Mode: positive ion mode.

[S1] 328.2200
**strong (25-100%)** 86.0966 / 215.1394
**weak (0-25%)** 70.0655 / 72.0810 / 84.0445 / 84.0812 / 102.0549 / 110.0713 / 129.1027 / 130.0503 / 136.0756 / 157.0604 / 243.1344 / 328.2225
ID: Ion formula probably C16H30N3O4+. RT = 1.5 min.
Annotated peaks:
328.2225 C16H30N3O4+ precursor
243.1344 C11H19N2O4+ loss of C5H11N
215.1394 C10H19N2O3+
130.0503 C5H8NO3+
86.0966 C5H12N+
84.0812 C5H10N+
84.0445 C4H6NO+
72.0810 C4H10N+
70.0655 C4H8N+

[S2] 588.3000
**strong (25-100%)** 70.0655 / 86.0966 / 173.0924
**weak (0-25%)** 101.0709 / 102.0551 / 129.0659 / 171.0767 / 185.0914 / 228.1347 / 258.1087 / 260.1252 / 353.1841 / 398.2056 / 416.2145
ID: By mass alone: 173.0924 C7H13N2O3+, 171.0767 C7H11N2O3+, 129.0659 C5H9N2O2+, 102.0551 C4H8NO2+, 101.0709 C4H9N2O+, 86.0966 C5H12N+, 70.0655 C4H8N+. Possible markers: 86.0966 (leucine or isoleucine immonium), 70.0655 (proline immonium). RT = 1.5 min

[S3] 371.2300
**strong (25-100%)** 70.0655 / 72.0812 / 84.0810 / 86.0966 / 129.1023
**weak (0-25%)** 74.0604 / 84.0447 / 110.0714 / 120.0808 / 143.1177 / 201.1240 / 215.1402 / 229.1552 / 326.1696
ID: Ion formula probably C17H31N4O5+. This scan alone may not settle the call. RT = 1.5 min.
Annotated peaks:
229.1552 C11H21N2O3+
215.1402 C10H19N2O3+
201.1240 C9H17N2O3+
143.1177 C7H15N2O+
120.0808 C8H10N+
110.0714 C5H8N3+
86.0966 C5H12N+
84.0810 C5H10N+
84.0447 C4H6NO+
74.0604 C3H8NO+
72.0812 C4H10N+
70.0655 C4H8N+

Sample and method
Source: Mus musculus
Acquired on: Q Exactive
This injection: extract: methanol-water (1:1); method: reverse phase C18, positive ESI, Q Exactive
Study: ABX 3D Mouse Plates 1-16
Keywords: 3DMouse
Accession: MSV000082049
